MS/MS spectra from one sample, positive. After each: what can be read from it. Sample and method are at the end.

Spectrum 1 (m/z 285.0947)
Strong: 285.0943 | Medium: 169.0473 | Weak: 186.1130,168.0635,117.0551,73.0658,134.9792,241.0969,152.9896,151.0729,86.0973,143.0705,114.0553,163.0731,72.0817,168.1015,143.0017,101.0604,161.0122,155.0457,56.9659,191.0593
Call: Small ions: 155.0457 C6H7N2O3+, 117.0551 C5H9O3+, 114.0553 C5H8NO2+, 101.0604 C5H9O2+, 73.0658 C4H9O+, 72.0817 C4H10N+. RT = 2.3 min

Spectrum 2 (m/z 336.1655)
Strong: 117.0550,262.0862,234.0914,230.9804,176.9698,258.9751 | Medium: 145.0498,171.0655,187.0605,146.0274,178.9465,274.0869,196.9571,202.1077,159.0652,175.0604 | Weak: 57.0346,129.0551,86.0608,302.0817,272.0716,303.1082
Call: Ion formula probably C14H26NO8+. Much of the strong signal is not assigned to this ion. RT = 2.3 min

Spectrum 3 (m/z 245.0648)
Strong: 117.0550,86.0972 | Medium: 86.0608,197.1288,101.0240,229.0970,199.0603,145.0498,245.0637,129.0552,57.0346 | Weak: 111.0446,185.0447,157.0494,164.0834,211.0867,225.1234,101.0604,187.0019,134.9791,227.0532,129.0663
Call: Losses from the precursor: CH2O2 to 199.0603, C2H4O2 to 185.0447. Small ions: 129.0663 C5H9N2O2+, 129.0552 C6H9O3+, 117.0550 C5H9O3+, 111.0446 C6H7O2+, 101.0604 C5H9O2+, 101.0240 C4H5O3+, 86.0608 C4H8NO+. RT = 2.3 min

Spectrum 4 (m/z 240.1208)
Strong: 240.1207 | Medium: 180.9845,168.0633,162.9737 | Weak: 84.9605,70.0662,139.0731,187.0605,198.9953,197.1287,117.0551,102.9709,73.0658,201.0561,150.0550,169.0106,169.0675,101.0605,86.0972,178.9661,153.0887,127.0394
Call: Composition C10H19NNaO4+; not identified further. Another ion of the same compound would help confirm this. RT = 2.3 min

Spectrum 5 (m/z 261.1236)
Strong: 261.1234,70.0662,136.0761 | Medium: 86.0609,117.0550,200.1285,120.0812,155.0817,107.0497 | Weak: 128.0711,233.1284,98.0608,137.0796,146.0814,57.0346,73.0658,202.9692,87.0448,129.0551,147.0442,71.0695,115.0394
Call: Tentatively cyclo(tyrosyl-prolyl), O=C1NC(Cc2ccc(O)cc2)C(=O)N2CCCC12 or a related isomer (C14H16N2O3, [M+H]+). Class: Carboxylic acids and derivatives. Estimated probability 0.68. RT = 2.3 min.
Assigned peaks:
261.1234 = precursor
233.1284 = C13H17N2O2+ (CO lost)
155.0817 = C7H11N2O2+
147.0442 = C9H7O2+
146.0814 = C6H12NO3+
136.0761 = C8H10NO+
129.0551 = C6H9O3+
128.0711 = C6H10NO2+
120.0812 = C8H10N+
117.0550 = C5H9O3+
115.0394 = C5H7O3+
107.0497 = C7H7O+
98.0608 = C5H8NO+
87.0448 = C4H7O2+
86.0609 = C4H8NO+
73.0658 = C4H9O+
70.0662 = C4H8N+
57.0346 = C3H5O+
Possible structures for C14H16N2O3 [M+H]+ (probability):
cyclo(tyrosyl-prolyl), O=C1NC(Cc2ccc(O)cc2)C(=O)N2CCCC12: 0.68
cyclo(Phe-4-Hyp), O=C1C(Cc2ccccc2)N=C(O)C2CC(O)CN12: 0.08
cyclo(-L-Phe-D-6-Hyp), O=C1C(Cc2ccccc2)N=C(O)C2(O)CCCN12: 0.07
O=C1NC2CCCN(C2=O)C1Cc1ccc(O)cc1: 0.06
none of these: 0.11

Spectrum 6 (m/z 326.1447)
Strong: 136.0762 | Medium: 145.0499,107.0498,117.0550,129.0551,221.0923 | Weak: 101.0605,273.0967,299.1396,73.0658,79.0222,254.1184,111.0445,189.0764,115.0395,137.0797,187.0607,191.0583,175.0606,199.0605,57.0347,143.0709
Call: Composition C12H24NO9+; not identified further. A better scan would help confirm this. Estimated probability 0.92. RT = 2.3 min.
Assigned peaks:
273.0967 = C12H17O7+ (2 H2O + NH3 lost)
199.0605 = C9H11O5+
189.0764 = C8H13O5+
175.0606 = C7H11O5+
145.0499 = C6H9O4+
129.0551 = C6H9O3+
117.0550 = C5H9O3+
115.0395 = C5H7O3+
111.0445 = C6H7O2+
107.0498 = C7H7O+
101.0605 = C5H9O2+
73.0658 = C4H9O+

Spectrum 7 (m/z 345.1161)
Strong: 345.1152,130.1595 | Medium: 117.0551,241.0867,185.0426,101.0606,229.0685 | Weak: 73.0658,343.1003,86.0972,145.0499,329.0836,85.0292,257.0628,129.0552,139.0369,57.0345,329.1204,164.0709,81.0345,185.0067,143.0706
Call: Small ions: 130.1595 C8H20N+, 129.0552 C6H9O3+, 117.0551 C5H9O3+, 101.0606 C5H9O2+, 86.0972 C5H12N+, 85.0292 C4H5O2+. Commonly read as 86.0972 (leucine or isoleucine immonium), though other structures fit. RT = 2.3 min

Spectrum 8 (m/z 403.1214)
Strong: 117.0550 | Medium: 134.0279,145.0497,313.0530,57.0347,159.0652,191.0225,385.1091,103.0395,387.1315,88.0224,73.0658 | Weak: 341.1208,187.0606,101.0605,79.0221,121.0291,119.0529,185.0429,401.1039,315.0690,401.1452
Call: Small ions: 117.0550 C5H9O3+, 103.0395 C4H7O3+, 101.0605 C5H9O2+. RT = 2.3 min

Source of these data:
Species: Fusarium fujikuroi
MS platform: Q Exactive
Medium: high-nitrogen ICI medium (60 mM NH4NO3)
Treatment: unconditioned medium control
Material: culture extract
Title: Fusarium
